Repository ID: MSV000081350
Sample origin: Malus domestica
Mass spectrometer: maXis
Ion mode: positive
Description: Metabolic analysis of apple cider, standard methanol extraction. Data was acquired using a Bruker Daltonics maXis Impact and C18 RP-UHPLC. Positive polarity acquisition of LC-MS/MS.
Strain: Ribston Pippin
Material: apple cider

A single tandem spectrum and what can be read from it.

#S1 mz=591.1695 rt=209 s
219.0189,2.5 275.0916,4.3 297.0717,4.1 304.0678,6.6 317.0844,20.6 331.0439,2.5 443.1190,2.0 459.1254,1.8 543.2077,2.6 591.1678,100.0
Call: C26H32NaO14+; most likely C26H32O14 as [M+Na]+. No structure assigned. A better scan would help confirm this.
Structure candidates for C26H32O14 [M+Na]+, most likely first: 0.06 O=C(CCc1ccc(O)cc1)c1c(O)cc(O)cc1OC1OC(COC2OCC(O)C(O)C2O)C(O)C(O)C1O | 0.04 Phloretin xylosyl-galactoside, O=C(CCc1ccc(O)cc1)c1c(O)cc(O)cc1OC1OC(CO)C(O)C(O)C1OC1OC(CO)C(O)C1O | 0.90 not listed
Peak formulas, by exact mass: m/z 275.0916 C15H15O5+ | m/z 297.0717 C15H14NaO5+ | m/z 317.0844 C11H18NaO9+ | m/z 331.0439 C16H11O8+ | m/z 459.1254 C21H24NaO10+ | m/z 591.1678 precursor
